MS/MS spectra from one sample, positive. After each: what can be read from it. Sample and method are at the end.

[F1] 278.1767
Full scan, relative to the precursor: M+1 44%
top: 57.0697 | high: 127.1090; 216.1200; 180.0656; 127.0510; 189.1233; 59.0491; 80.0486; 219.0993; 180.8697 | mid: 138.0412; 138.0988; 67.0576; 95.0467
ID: Fragments with one fitting formula: 59.0491 C3H7O+, 57.0697 C4H9+. Observed at 0.9 min. CE 20.

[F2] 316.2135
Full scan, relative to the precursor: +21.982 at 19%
top: 216.1208 [C10H18NO4+]; 86.0220 [C3H4NO2+]; 211.1662; 102.0916 [C5H12NO+]; 128.1063 [C7H14NO+]; 123.1158 [C9H15+]; 85.0382 | high: 60.0454 [C2H6NO+]; 111.0425 [C6H7O2+]; 110.0592 [C6H8NO+]; 86.0605 [C4H8NO+]; 253.1619; 87.0435 [C4H7O2+]; 274.1261
ID: Ion formula probably C16H30NO5+. This spectrum alone may not be enough to confirm it. Observed at 0.9 min. CE 20.

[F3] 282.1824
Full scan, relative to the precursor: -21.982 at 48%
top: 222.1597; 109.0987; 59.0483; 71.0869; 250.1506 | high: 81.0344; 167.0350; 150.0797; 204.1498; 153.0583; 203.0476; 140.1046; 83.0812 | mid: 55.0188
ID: Mass differences fit C2H4O2 to 222.1597. Fragments with one fitting formula: 71.0869 C5H11+, 59.0483 C3H7O+, 55.0188 C3H3O+. Observed at 0.9 min. CE 20.

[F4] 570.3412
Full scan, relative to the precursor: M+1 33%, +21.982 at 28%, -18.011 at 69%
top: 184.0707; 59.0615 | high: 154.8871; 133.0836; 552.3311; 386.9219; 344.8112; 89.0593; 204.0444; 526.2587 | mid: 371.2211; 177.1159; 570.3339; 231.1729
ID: Mass differences fit H2O to 552.3311. Fragments with one fitting formula: 89.0593 C4H9O2+, 59.0615 C2H7N2+. Observed at 0.9 min. CE 20.

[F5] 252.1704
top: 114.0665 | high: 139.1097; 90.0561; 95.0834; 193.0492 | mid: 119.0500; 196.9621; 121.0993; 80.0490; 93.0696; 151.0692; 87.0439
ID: Formula candidates: C13H22N3O2+ (score 0.30, explains 70%). Fragments with one fitting formula: 90.0561 C3H8NO2+, 87.0439 C4H7O2+. Observed at 0.9 min. CE 20.

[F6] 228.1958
top: 97.0997 [C7H13+]; 97.0278 [C5H5O2+]; 95.0933 | high: 55.0536 [C4H7+]; 79.0534 [C6H7+]; 115.0935; 105.0344; 153.1358; 133.1055; 109.1041
ID: Ion formula probably C13H26NO2+. Observed at 0.9 min. CE 20.

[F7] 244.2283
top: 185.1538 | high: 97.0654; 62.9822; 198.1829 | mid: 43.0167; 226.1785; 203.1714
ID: Formula candidates: C14H30NO2+ (score 0.41, explains 67%). Mass differences fit C3H9N to 185.1538. Fragments with one fitting formula: 43.0167 C2H3O+. Observed at 0.9 min. CE 20.

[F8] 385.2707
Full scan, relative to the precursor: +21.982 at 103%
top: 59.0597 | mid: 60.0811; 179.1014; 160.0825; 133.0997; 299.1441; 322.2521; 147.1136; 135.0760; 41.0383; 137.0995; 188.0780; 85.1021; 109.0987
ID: Formula candidates: C20H37N2O5+ (score 0.21, explains 86%). Fragments with one fitting formula: 85.1021 C6H13+, 60.0811 C3H10N+, 59.0597 C2H7N2+, 41.0383 C3H5+. Observed at 1.0 min. CE 20.

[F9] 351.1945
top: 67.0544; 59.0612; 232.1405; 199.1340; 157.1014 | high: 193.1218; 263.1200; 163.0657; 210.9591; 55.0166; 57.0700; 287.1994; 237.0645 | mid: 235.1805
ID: Fragments with one fitting formula: 59.0612 C2H7N2+, 57.0700 C4H9+, 55.0166 C3H3O+. Observed at 1.0 min. CE 20.

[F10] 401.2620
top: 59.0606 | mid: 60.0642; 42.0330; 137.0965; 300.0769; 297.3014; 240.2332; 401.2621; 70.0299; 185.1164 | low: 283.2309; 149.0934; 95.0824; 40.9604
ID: Fragments with one fitting formula: 70.0299 C3H4NO+, 59.0606 C2H7N2+, 42.0330 C2H4N+. The spectrum may be mixed. Observed at 1.0 min. CE 20.

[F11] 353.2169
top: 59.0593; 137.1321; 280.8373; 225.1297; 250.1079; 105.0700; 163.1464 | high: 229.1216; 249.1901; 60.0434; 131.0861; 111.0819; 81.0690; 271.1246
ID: Fragments with one fitting formula: 111.0819 C7H11O+, 60.0434 C2H6NO+, 59.0593 C2H7N2+. Observed at 1.0 min. CE 20.

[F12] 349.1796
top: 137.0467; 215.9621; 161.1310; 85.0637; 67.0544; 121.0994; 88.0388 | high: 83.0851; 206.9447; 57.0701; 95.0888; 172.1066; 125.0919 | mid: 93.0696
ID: Fragments with one fitting formula: 88.0388 C3H6NO2+, 83.0851 C6H11+, 57.0701 C4H9+. Observed at 1.0 min. CE 20.

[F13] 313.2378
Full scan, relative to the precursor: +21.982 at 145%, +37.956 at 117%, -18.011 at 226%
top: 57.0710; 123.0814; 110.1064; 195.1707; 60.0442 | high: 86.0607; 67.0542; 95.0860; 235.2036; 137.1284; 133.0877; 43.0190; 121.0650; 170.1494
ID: Ion formula probably C18H33O4+. This spectrum alone may not be enough to confirm it. Observed at 1.0 min. CE 20.

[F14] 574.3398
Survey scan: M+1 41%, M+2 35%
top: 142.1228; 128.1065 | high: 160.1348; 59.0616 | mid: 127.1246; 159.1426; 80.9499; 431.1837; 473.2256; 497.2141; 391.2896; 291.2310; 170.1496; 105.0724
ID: Fragments with one fitting formula: 160.1348 C8H18NO2+, 127.1246 C7H15N2+, 59.0616 C2H7N2+. Observed at 1.1 min. CE 20.

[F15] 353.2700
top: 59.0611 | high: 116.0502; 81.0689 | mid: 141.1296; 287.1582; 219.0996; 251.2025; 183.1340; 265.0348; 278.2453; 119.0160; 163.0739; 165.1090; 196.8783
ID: Fragments with one fitting formula: 59.0611 C2H7N2+. Observed at 1.1 min. CE 20.

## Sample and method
Study organism: Mesocricetus auratus
Acquired on: Agilent 6545 QTOF
This injection: material: Brain; chromatography: Reversed phase; Agilent InfinityLab Poroshell 120 EC-C18 (100 x 3mm,2.7um)
Title: Advanced Lipidomics Using UHPLC-ESI-QTOF-MS/MS Reveals Novel Lipids in Hibernating Syrian Hamsters
